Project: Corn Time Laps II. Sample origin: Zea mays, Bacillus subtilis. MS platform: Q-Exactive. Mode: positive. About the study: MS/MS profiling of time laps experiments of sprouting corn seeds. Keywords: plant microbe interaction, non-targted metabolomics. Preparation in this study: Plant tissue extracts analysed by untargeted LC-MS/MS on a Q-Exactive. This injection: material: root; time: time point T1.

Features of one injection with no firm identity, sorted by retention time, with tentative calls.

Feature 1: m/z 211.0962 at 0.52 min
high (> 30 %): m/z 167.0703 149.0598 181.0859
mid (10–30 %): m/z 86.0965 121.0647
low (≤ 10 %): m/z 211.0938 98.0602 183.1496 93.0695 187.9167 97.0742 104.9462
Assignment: Neutral losses: CH2O to 181.0859. Small ions: 121.0647 C8H9O+. No formula scored well. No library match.

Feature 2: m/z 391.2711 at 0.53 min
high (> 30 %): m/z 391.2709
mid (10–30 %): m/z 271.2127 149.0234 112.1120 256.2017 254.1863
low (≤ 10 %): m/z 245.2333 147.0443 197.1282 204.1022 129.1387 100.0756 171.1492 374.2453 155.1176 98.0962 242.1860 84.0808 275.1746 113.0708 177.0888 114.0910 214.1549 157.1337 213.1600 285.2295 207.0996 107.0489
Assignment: C21H35N4O3+; most likely C21H34N4O3 as [M+H]+. No structure assigned.
Assigned peaks: m/z 84.0808 C5H10N+; m/z 98.0962 C6H12N+; m/z 100.0756 C5H10NO+; m/z 107.0489 C7H7O+; m/z 112.1120 C7H14N+; m/z 113.0708 C5H9N2O+; m/z 114.0910 C6H12NO+; m/z 129.1387 C7H17N2+; m/z 147.0443 C9H7O2+; m/z 149.0234 C8H5O3+; m/z 155.1176 C8H15N2O+; m/z 157.1337 C8H17N2O+; m/z 171.1492 C9H19N2O+; m/z 197.1282 C10H17N2O2+; m/z 204.1022 C12H14NO2+; m/z 213.1600 C11H21N2O2+; m/z 214.1549 C10H20N3O2+; m/z 242.1860 C12H24N3O2+; m/z 245.2333 C12H29N4O+; m/z 254.1863 C13H24N3O2+; m/z 256.2017 C13H26N3O2+; m/z 271.2127 C13H27N4O2+; m/z 275.1746 C16H23N2O2+; m/z 374.2453 C21H32N3O3+ (NH3 lost); m/z 391.2709 C21H35N4O3+ (precursor)

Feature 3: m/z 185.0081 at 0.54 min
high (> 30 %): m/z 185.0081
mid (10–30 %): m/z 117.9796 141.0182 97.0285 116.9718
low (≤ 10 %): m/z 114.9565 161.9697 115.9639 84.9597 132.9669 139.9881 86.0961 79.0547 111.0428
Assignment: Ion formula C7H5O6+; adduct and structure open.

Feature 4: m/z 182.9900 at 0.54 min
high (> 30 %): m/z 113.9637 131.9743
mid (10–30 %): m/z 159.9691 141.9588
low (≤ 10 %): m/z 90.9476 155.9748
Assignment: Likely inorganic or metal-containing ion.

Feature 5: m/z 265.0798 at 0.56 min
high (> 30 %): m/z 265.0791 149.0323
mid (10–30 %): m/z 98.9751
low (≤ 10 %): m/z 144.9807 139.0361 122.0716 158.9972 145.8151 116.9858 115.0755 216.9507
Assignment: Likely Thymidine, Cc1cn(C2CC(O)C(CO)O2)c(=O)[nH]c1=O (C10H14N2O5, [M+Na]+). Class: Pyrimidine nucleosides.
Assigned peaks: m/z 115.0755 C6H11O2+; m/z 122.0716 C8H10O+•; m/z 139.0361 C5H8NaO3+; m/z 149.0323 C5H6N2NaO2+; m/z 265.0791 C10H14N2NaO5+ (precursor)
Possible structures for C10H14N2O5 [M+Na]+ (probability): Thymidine, Cc1cn(C2CC(O)C(CO)O2)c(=O)[nH]c1=O: 73%; other: 27%

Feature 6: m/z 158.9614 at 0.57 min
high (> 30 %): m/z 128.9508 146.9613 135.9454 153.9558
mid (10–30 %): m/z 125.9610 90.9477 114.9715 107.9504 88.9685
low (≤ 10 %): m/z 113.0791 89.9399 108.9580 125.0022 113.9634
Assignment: Likely inorganic or metal-containing ion.

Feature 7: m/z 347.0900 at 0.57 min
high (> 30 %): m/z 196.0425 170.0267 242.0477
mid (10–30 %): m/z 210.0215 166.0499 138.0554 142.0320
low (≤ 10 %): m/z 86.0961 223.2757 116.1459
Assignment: C13H19N2O7S+; most likely C13H18N2O7S as [M+H]+. No structure assigned.
Assigned peaks: m/z 86.0961 C5H12N+; m/z 138.0554 C7H8NO2+; m/z 142.0320 C6H8NOS+; m/z 166.0499 C8H8NO3+; m/z 170.0267 C7H8NO2S+; m/z 196.0425 C9H10NO2S+; m/z 210.0215 C9H8NO3S+; m/z 242.0477 C10H12NO4S+

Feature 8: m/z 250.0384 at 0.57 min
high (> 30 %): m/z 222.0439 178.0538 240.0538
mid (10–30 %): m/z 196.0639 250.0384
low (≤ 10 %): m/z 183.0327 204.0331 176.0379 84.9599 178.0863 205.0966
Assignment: Likely calcium adduct ion: CaC10H12NO4+.

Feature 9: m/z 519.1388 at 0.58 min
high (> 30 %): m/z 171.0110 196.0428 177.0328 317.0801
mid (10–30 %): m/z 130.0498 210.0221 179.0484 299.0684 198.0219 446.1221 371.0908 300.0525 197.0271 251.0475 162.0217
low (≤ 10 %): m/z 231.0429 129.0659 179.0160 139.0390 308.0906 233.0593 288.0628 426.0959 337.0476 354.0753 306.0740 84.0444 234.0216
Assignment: C19H27N4O11S+; most likely C19H26N4O11S as [M+H]+. No structure assigned.
Assigned peaks: m/z 84.0444 C4H6NO+; m/z 129.0659 C5H9N2O2+; m/z 130.0498 C5H8NO3+; m/z 139.0390 C7H7O3+; m/z 162.0217 C5H8NO3S+; m/z 171.0110 C7H7O3S+; m/z 179.0160 C9H7O2S+; m/z 196.0428 C9H10NO2S+; m/z 197.0271 C9H9O3S+; m/z 198.0219 C8H8NO3S+; m/z 210.0221 C9H8NO3S+; m/z 231.0429 C8H11N2O4S+; m/z 234.0216 C11H8NO3S+; m/z 299.0684 C12H15N2O5S+; m/z 317.0801 C12H17N2O6S+; m/z 337.0476 C14H13N2O6S+; m/z 354.0753 C14H16N3O6S+; m/z 371.0908 C15H19N2O7S+; m/z 426.0959 C17H20N3O8S+ (C2H7NO3 lost); m/z 446.1221 C17H24N3O9S+ (C2H3NO2 lost)

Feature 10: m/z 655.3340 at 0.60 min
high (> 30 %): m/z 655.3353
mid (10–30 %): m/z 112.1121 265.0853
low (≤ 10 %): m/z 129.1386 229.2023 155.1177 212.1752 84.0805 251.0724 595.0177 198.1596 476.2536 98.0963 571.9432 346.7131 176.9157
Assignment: C34H47N4O9+; most likely C34H46N4O9 as [M+H]+. No structure assigned. This scan alone may not settle the call.
Assigned peaks: m/z 84.0805 C5H10N+; m/z 98.0963 C6H12N+; m/z 112.1121 C7H14N+; m/z 129.1386 C7H17N2+; m/z 155.1177 C8H15N2O+; m/z 198.1596 C10H20N3O+; m/z 212.1752 C11H22N3O+; m/z 229.2023 C11H25N4O+; m/z 265.0853 C17H13O3+; m/z 476.2536 C28H34N3O4+; m/z 655.3353 C34H47N4O9+ (precursor)

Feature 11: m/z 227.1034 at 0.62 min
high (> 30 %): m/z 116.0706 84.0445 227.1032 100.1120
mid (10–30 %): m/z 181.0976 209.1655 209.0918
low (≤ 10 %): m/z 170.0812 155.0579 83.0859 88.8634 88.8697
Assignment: Tentatively PyroGlu-Pro, O=C1CCC(C(=O)N2CCCC2C(=O)O)N1 or a related isomer (C10H14N2O4, [M+H]+). Class: Carboxylic acids and derivatives.
Assigned peaks: m/z 84.0445 C4H6NO+; m/z 116.0706 C5H10NO2+; m/z 170.0812 C8H12NO3+ (C2H3NO lost); m/z 181.0976 C9H13N2O2+ (CH2O2 lost); m/z 209.0918 C10H13N2O3+ (H2O lost); m/z 227.1032 C10H15N2O4+ (precursor)
Possible structures for C10H14N2O4 [M+H]+ (probability): PyroGlu-Pro, O=C1CCC(C(=O)N2CCCC2C(=O)O)N1: 52%; CC1=NC(C(=O)N2CCCC2C(=O)O)CO1: 5%; Cyclo(Pro-Glu), O=C(O)CCC1NC(=O)C2CCCN2C1=O: 3%; other: 40%

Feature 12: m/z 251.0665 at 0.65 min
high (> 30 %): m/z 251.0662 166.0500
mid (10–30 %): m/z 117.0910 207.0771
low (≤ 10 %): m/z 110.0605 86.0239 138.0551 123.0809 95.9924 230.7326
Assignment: Neutral losses: CO2 to 207.0771. Ranked ion formulas (unconfirmed): C11H11N2O5+ 0.55. The first would be C11H10N2O5 as [M+H]+. Under C11H11N2O5+: main product ions: 207.0771 C10H11N2O3+, 166.0500 C8H8NO3+. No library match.

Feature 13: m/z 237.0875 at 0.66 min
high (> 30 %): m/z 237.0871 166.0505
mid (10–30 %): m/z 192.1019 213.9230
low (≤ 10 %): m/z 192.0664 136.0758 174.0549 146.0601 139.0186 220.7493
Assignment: C11H13N2O4+; most likely C11H12N2O4 as [M+H]+. No structure assigned. This scan alone may not settle the call.
Assigned peaks: m/z 136.0758 C8H10NO+; m/z 146.0601 C9H8NO+ (C2H5NO3 lost); m/z 166.0505 C8H8NO3+ (C3H5NO lost); m/z 174.0549 C10H8NO2+ (CH5NO2 lost); m/z 192.0664 C10H10NO3+ (CH3NO lost); m/z 237.0871 C11H13N2O4+ (precursor)

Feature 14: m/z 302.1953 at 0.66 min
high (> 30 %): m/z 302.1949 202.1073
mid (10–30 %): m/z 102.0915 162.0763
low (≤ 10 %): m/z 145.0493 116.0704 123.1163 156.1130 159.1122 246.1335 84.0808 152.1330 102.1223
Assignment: Likely CC1(C)CC(O)CC(C)(C)N1CCOC(=O)CCC(=O)O (C15H27NO5, [M+H]+).
Assigned peaks: m/z 102.0915 C5H12NO+; m/z 116.0704 C5H10NO2+; m/z 123.1163 C9H15+; m/z 145.0493 C6H9O4+ (*CCOC(=O)CCC(=O)O); m/z 162.0763 C6H12NO4+; m/z 202.1073 C9H16NO4+; m/z 246.1335 C11H20NO5+ (C4H8 lost); m/z 302.1949 C15H28NO5+ (precursor)
Possible structures for C15H27NO5 [M+H]+ (probability): CC1(C)CC(O)CC(C)(C)N1CCOC(=O)CCC(=O)O: 72%; other: 28%

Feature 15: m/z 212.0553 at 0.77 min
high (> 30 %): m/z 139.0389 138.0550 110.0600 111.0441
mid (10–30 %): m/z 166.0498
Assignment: Likely DIMBOA, COc1ccc2c(c1)OC(O)C(=O)N2O (C9H9NO5, [M+H]+).
Assigned peaks: m/z 110.0600 C6H8NO+; m/z 111.0441 C6H7O2+; m/z 138.0550 C7H8NO2+ (C2H2O3 lost); m/z 139.0389 C7H7O3+ (C2H3NO2 lost); m/z 166.0498 C8H8NO3+ (CH2O2 lost)
Possible structures for C9H9NO5 [M+H]+ (probability): DIMBOA, COc1ccc2c(c1)OC(O)C(=O)N2O: 74%; 2,5-dihydroxy-7-methoxy-4H-1,4-benzoxazin-3-one, COc1cc(O)c2c(c1)OC(O)C(=O)N2: 3%; other: 23%

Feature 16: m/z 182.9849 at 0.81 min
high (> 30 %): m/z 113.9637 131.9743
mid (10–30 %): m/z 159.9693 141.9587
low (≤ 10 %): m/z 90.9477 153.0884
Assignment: Likely inorganic or metal-containing ion.

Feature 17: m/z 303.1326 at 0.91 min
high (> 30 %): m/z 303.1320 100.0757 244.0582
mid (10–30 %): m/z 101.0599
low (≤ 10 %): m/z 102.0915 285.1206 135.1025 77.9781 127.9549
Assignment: Neutral losses: C3H9N to 244.0582. Small ions: 102.0915 C5H12NO+, 101.0599 C5H9O2+, 100.0757 C5H10NO+. No formula scored well. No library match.

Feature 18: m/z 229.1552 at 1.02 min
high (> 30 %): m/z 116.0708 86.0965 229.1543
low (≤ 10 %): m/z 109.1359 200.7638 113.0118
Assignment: C11H21N2O3+; most likely C11H20N2O3 as [M+H]+. No structure assigned. This scan alone may not settle the call.
Assigned peaks: m/z 86.0965 C5H12N+; m/z 116.0708 C5H10NO2+; m/z 229.1543 C11H21N2O3+ (precursor)
Possible structures for C11H20N2O3 [M+H]+ (probability): H-Ile-Pro-OH, CCC(C)C(N)C(=O)N1CCCC1C(=O)O: 12%; Leucylproline, CC(C)CC(N)C(=O)N1CCCC1C(=O)O: 9%; other: 79%

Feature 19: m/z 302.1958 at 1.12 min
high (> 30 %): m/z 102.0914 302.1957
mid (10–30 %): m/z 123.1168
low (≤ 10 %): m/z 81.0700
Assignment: Tentatively CC1(C)CC(OC(=O)CCC(=O)O)CC(C)(C)N1CCO (C15H27NO5, [M+H]+).
Assigned peaks: m/z 81.0700 C6H9+; m/z 102.0914 C5H12NO+; m/z 123.1168 C9H15+; m/z 302.1957 C15H28NO5+ (precursor)
Possible structures for C15H27NO5 [M+H]+ (probability): CC1(C)CC(OC(=O)CCC(=O)O)CC(C)(C)N1CCO: 65%; CC1(C)CC(O)CC(C)(C)N1CCOC(=O)CCC(=O)O: 5%; CCON1C(C)(C)CC(OC(=O)CCC(=O)O)CC1(C)C: 4%; CC(O)N1C(C)(C)CC(OC(=O)CCC(=O)O)CC1(C)C: 3%; other: 23%
